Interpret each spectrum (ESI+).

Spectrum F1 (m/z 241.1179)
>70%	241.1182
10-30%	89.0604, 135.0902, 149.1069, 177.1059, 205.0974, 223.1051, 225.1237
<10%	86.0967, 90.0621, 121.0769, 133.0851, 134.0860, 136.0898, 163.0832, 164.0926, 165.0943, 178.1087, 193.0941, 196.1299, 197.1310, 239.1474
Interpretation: Ion formula C11H17N2O4+; adduct and structure open. This scan alone may not settle the call. Elutes at 2.4 min.

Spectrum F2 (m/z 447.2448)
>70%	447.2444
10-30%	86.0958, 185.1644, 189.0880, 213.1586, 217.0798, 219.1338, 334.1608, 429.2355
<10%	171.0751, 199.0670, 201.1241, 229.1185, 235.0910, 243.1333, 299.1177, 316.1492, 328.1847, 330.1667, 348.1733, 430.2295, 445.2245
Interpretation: Best ion formula, uncertain: C19H35N4O8+. Elutes at 2.4 min.
Assigned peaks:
- 86.0958 C5H12N+
- 171.0751 C7H11N2O3+
- 185.1644 C10H21N2O+
- 189.0880 C10H11N3O+•
- 201.1241 C12H15N3+•
- 213.1586 C11H21N2O2+
- 217.0798 C8H13N2O5+
- 229.1185 C13H15N3O+•
- 235.0910 C8H15N2O6+
- 243.1333 C11H19N2O4+
- 299.1177 C8H19N4O8+
- 316.1492 C13H22N3O6+
- 328.1847 C15H26N3O5+
- 348.1733 C14H26N3O7+ loss of C5H9NO
- 447.2444 C19H35N4O8+ precursor

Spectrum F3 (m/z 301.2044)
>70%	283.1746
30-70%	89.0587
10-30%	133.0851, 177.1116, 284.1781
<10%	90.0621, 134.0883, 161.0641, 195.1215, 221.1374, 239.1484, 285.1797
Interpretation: Fragments with one fitting formula: 89.0587 C4H9O2+. Possible markers: 89.0587 (polyethylene glycol unit). Elutes at 2.5 min.

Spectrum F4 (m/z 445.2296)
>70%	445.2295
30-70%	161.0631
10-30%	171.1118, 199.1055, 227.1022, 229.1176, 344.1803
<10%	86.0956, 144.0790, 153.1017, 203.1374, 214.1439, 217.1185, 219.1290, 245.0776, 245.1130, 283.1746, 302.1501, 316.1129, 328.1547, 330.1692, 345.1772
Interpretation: Mass differences fit C6H10O5 to 283.1746. Fragments with one fitting formula: 171.1118 C8H15N2O2+, 153.1017 C8H13N2O+, 86.0956 C5H12N+. Possible markers: 86.0956 (leucine or isoleucine immonium). Elutes at 2.4 min.

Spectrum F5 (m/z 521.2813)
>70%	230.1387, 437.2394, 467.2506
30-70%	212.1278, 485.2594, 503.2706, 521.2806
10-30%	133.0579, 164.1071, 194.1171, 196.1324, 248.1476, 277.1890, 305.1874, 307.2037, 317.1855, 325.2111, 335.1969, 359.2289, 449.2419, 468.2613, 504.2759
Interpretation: C22H41N4O10+; most likely C22H40N4O10 as [M+H]+. No structure assigned. Elutes at 2.3 min.

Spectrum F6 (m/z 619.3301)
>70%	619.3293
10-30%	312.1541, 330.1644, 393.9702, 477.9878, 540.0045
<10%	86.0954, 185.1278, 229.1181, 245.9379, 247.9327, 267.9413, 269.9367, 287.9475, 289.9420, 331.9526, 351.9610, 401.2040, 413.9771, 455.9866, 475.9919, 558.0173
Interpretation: Fragments with one fitting formula: 86.0954 C5H12N+. Possible markers: 86.0954 (leucine or isoleucine immonium). Elutes at 2.5 min.

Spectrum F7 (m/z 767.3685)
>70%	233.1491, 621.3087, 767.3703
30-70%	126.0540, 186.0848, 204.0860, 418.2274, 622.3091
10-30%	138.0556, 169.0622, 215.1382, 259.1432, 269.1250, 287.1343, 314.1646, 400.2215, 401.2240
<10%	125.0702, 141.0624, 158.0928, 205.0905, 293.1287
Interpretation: Mass differences fit C6H10O4 to 621.3087. Fragments with one fitting formula: 126.0540 C6H8NO2+, 125.0702 C6H9N2O+. Elutes at 2.4 min.

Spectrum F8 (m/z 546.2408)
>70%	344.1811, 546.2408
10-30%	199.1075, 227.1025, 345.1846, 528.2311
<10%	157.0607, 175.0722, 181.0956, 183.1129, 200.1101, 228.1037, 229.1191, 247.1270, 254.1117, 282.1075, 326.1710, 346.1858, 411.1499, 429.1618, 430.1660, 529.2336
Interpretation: Tentative formulas, best first: C28H34F2N3O6+ (93% of fragment height). Elutes at 2.4 min.

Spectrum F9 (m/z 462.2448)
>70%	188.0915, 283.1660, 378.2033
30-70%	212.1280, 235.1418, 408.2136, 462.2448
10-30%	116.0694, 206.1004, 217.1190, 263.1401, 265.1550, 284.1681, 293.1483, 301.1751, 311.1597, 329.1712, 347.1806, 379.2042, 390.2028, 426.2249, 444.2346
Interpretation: C20H36N3O9+; most likely C20H35N3O9 as [M+H]+. No structure assigned. Elutes at 2.5 min.
Assigned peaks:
- 116.0694 C5H10NO2+
- 188.0915 C8H14NO4+
- 206.1004 C8H16NO5+
- 217.1190 C12H15N3O+•
- 235.1418 C13H19N2O2+
- 265.1550 C17H19N3+•
- 283.1660 C17H21N3O+•
- 301.1751 C14H25N2O5+
- 311.1597 C15H23N2O5+
- 329.1712 C18H23N3O3+•
- 347.1806 C15H27N2O7+
- 462.2448 C20H36N3O9+ precursor
Chance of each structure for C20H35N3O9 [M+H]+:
- CC(C)CC(NC(=O)C(C)NCC(=O)C(O)C(O)C(O)CO)C(=O)N1CCCC1C(=O)O (in silico) 0.11
- CCC(C)C(NC(=O)C(C)NCC(=O)C(O)C(O)C(O)CO)C(=O)N1CCCC1C(=O)O (in silico) 0.04
- something else 0.85

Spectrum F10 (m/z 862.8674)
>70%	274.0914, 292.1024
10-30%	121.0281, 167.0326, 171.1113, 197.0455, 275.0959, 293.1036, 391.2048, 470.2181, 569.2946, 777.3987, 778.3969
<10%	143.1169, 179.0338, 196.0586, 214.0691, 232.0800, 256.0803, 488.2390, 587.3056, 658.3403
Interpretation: Fragments with one fitting formula: 143.1169 C7H15N2O+. Elutes at 2.3 min.

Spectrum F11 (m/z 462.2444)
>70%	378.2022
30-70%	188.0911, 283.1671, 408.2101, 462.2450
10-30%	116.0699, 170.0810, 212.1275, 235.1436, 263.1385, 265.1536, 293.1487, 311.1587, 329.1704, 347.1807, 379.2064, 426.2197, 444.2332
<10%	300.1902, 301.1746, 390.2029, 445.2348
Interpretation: C20H36N3O9+; most likely C20H35N3O9 as [M+H]+. No structure assigned. Elutes at 2.5 min.
Assigned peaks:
- 116.0699 C5H10NO2+
- 170.0810 C8H12NO3+
- 188.0911 C8H14NO4+
- 212.1275 C11H18NO3+
- 235.1436 C13H19N2O2+
- 265.1536 C14H21N2O3+
- 283.1671 C19H23O2+
- 300.1902 C14H26N3O4+
- 301.1746 C14H25N2O5+
- 311.1587 C15H23N2O5+
- 329.1704 C18H23N3O3+•
- 347.1807 C15H27N2O7+
- 408.2101 C20H30N3O6+ loss of 3 H2O
- 426.2197 C20H32N3O7+ loss of 2 H2O
- 444.2332 C20H34N3O8+ loss of H2O
- 462.2450 C20H36N3O9+ precursor
Chance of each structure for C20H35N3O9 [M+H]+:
- CC(C)CC(NC(=O)C(C)NCC(=O)C(O)C(O)C(O)CO)C(=O)N1CCCC1C(=O)O (in silico) 0.11
- CCC(C)C(NC(=O)C(C)NCC(=O)C(O)C(O)C(O)CO)C(=O)N1CCCC1C(=O)O (in silico) 0.04
- something else 0.85

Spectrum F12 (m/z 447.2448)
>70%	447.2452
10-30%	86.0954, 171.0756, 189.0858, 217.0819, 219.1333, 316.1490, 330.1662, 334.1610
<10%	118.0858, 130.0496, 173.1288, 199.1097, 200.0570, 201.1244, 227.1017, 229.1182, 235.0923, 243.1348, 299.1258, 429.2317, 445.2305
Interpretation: Mass differences fit H2O to 429.2317. Fragments with one fitting formula: 171.0756 C7H11N2O3+, 130.0496 C5H8NO3+, 118.0858 C5H12NO2+, 86.0954 C5H12N+. Possible markers: 86.0954 (leucine or isoleucine immonium). Tentative formulas, best first: C22H36N2NaO6+ (95% of fragment height). Elutes at 2.4 min.

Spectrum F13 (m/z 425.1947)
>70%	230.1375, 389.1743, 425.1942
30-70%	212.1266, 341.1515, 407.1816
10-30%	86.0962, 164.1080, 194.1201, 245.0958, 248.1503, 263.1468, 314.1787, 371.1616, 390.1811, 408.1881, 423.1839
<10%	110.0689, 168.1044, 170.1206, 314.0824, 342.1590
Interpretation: Mass differences fit H2O to 407.1816, 3 H2O to 371.1616. Fragments with one fitting formula: 86.0962 C5H12N+. Possible markers: 86.0962 (leucine or isoleucine immonium). Elutes at 2.4 min.

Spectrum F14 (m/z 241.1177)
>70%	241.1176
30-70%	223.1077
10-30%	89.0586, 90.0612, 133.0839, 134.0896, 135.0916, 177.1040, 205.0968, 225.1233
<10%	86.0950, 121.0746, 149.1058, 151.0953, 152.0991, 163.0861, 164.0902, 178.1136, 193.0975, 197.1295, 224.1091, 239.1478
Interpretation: Ion formula C11H17N2O4+; adduct and structure open. This scan alone may not settle the call. Elutes at 2.3 min.

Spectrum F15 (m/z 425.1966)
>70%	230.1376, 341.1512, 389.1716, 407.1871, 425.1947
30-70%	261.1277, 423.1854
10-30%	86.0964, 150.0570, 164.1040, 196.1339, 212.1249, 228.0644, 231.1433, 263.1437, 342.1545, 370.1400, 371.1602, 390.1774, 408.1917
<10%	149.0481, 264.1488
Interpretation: Mass differences fit C6H10O5 to 263.1437. Fragments with one fitting formula: 86.0964 C5H12N+. Possible markers: 86.0964 (leucine or isoleucine immonium). Elutes at 2.4 min.

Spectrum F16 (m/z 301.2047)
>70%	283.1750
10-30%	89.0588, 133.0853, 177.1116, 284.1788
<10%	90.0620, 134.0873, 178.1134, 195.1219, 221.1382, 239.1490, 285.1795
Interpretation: Fragments with one fitting formula: 89.0588 C4H9O2+. Possible markers: 89.0588 (polyethylene glycol unit). Elutes at 2.5 min.

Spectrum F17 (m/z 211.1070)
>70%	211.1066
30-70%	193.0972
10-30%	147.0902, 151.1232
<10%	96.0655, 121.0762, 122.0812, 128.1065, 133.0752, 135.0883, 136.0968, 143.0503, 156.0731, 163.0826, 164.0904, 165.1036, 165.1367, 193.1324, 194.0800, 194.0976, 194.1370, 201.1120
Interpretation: Best ion formula, uncertain: C10H15N2O3+. Another ion of the same compound would help confirm this. Elutes at 2.4 min.

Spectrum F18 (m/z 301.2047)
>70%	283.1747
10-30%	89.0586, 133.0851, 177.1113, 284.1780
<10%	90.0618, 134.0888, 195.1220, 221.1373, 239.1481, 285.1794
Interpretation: Fragments with one fitting formula: 89.0586 C4H9O2+. Possible markers: 89.0586 (polyethylene glycol unit). Elutes at 2.4 min.

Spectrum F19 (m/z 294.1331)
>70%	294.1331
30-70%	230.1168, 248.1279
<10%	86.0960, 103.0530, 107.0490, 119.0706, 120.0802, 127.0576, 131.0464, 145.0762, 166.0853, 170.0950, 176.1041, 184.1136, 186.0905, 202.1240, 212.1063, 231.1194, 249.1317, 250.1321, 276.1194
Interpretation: C15H20NO5+; most likely C15H19NO5 as [M+H]+. No structure assigned. Likely class: Carboxylic acids and derivatives. Elutes at 2.4 min.
Assigned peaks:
- 119.0706 C5H11O3+
- 120.0802 C8H10N+
- 166.0853 C9H12NO2+
- 170.0950 C12H12N+
- 212.1063 C14H14NO+ loss of CH6O4
- 230.1168 C14H16NO2+ loss of CH2O2 + H2O
- 294.1331 C15H20NO5+ precursor

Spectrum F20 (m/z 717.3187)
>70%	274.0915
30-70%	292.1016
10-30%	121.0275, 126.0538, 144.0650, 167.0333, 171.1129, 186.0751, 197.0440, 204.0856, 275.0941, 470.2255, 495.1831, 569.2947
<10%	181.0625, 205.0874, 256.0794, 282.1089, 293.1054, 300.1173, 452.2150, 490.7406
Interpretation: Fragments with one fitting formula: 144.0650 C6H10NO3+. Elutes at 2.3 min.

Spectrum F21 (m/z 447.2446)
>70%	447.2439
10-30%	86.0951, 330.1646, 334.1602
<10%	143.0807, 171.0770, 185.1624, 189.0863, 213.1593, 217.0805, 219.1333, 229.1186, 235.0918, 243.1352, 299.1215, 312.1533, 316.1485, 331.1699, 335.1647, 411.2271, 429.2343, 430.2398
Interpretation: Best ion formula, uncertain: C19H35N4O8+. Elutes at 2.4 min.
Assigned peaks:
- 86.0951 C5H12N+
- 143.0807 C6H11N2O2+
- 189.0863 C7H13N2O4+
- 213.1593 C11H21N2O2+
- 217.0805 C8H13N2O5+
- 219.1333 C9H19N2O4+
- 229.1186 C13H15N3O+•
- 235.0918 C8H15N2O6+
- 243.1352 C14H17N3O+•
- 299.1215 C13H19N2O6+
- 312.1533 C14H22N3O5+
- 316.1485 C13H22N3O6+
- 330.1646 C14H24N3O6+
- 447.2439 C19H35N4O8+ precursor

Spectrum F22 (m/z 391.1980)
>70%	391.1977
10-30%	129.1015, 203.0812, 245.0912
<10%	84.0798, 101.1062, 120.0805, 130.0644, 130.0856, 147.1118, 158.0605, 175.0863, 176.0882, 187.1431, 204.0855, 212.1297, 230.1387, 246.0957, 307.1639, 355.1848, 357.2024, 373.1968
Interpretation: Fragments with one fitting formula: 147.1118 C6H15N2O2+, 130.0856 C6H12NO2+, 130.0644 C9H8N+, 129.1015 C6H13N2O+, 120.0805 C8H10N+, 101.1062 C5H13N2+, 84.0798 C5H10N+. Possible markers: 130.0644 (indole methylene), 84.0798 (lysine or pipecolate immonium). Elutes at 2.3 min.

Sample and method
Organism: Homo sapiens
MS platform: maXis
Study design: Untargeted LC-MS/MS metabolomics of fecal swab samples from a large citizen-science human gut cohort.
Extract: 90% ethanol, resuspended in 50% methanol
Clinical group: unhealthy (not otherwise specified)
Material: feces
Title: AmericanGut3K dataset
